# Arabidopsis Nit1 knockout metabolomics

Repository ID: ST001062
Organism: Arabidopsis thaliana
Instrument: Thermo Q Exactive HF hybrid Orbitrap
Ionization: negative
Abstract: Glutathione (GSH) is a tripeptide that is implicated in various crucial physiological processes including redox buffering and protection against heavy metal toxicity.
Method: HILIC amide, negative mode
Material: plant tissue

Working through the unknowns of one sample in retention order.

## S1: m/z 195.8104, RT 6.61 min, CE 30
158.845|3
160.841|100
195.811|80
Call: Likely inorganic or metal-containing ion. This scan alone may not settle the call.

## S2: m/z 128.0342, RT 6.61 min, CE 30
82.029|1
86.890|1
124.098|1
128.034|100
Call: Mass differences fit CH2O2 to 82.029. Ion formula C5H6NO3-; adduct and structure open. This scan alone may not settle the call.

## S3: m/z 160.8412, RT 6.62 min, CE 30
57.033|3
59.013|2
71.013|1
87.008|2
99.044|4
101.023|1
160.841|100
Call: Formula: undetermined. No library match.

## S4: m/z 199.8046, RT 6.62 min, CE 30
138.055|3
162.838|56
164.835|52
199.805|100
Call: Likely inorganic or metal-containing ion. This scan alone may not settle the call.

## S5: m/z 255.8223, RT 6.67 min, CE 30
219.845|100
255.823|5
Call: Likely inorganic or metal-containing ion. This scan alone may not settle the call.

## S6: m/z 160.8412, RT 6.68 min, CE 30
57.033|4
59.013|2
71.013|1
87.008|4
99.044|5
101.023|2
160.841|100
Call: Formula: undetermined. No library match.

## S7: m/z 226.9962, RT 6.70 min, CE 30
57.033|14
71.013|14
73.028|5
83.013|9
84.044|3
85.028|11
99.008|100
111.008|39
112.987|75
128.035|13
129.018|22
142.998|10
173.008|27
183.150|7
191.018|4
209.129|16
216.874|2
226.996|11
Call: Ion C6H8ClO7-, likely [M-H]- of C6H9ClO7; structure open.
Ranked candidates: O=C1OC(C(O)CO)C2(O)OC12O as [M+Cl]-: 0.08 | 5-[(1S)-1,2-dihydroxyethyl]-4-hydroperoxyoxolane-2,3-dione, O=C1OC(C(O)CO)C(OO)C1=O as [M+Cl]-: 0.07 | 5-[(1S)-1,2-dihydroxyethyl]-3,3-dihydroxyoxolane-2,4-dione, O=C1OC(C(O)CO)C(=O)C1(O)O as [M+Cl]-: 0.06 | O=C(O)C(O)C(O)C(Cl)C(O)C(=O)O as [M-H]- (in silico): 0.04 | something else: 0.75

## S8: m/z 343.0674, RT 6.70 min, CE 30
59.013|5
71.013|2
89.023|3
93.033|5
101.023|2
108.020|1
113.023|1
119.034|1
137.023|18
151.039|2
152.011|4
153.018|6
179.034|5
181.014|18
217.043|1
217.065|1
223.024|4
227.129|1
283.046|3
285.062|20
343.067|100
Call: Mass differences fit C6H10O5 to 181.014. Fragments: 181.014 C8H5O5-, 179.034 C9H7O4-, 153.018 C7H5O4-, 137.023 C7H5O3-, 93.033 C6H5O-, 59.013 C2H3O2-. Ion formula C14H15O10-; adduct and structure open.

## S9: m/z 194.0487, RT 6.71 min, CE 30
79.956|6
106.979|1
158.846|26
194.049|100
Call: Likely MES, O=S(=O)(O)CCN1CCOCC1 (C6H13NO4S, [M-H]-).

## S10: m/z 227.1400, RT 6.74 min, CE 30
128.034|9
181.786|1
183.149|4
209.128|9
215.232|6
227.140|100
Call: Mass differences fit H2O to 209.128, CO2 to 183.149. Ion C11H19N2O3-, likely [M-H]- of C11H20N2O3; structure open. Class: Carboxylic acids and derivatives.
Ranked candidates for C11H20N2O3 [M-H]-: 2-amino-5-(cyclohexylamino)-5-oxopentanoic acid, NC(CCC(=O)NC1CCCCC1)C(=O)O: 0.38 | 5-amino-4-(cyclohexylamino)-5-oxopentanoic acid, NC(=O)C(CCC(=O)O)NC1CCCCC1: 0.05 | a-Methyldethiobiotin, CC(CCCCC1NC(O)=NC1C)C(=O)O: 0.04 | 4-amino-5-(cyclohexylamino)-5-oxopentanoic acid, NC(CCC(=O)O)C(=O)NC1CCCCC1: 0.03 | something else: 0.50

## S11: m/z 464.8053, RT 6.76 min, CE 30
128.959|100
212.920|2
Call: Likely inorganic or metal-containing ion.

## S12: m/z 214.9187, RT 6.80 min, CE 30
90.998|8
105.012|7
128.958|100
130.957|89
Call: Likely inorganic or metal-containing ion.

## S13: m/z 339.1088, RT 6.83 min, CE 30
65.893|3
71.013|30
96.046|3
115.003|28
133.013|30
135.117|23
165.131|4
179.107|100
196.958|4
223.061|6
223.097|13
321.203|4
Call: Fragment formulas: 223.097 C12H15O4-, 179.107 C11H15O2-, 135.117 C10H15-, 133.013 C4H5O5-, 115.003 C4H3O4-, 71.013 C3H3O2-. Ion C16H19O8-, likely [M-H]- of C16H20O8; structure open.

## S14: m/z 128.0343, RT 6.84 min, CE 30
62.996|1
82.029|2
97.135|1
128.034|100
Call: Mass differences fit CH2O2 to 82.029. Ion formula probably C5H6NO3-.

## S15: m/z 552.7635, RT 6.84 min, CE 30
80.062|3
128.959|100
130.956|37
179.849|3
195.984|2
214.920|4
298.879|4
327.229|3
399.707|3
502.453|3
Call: Likely inorganic or metal-containing ion.
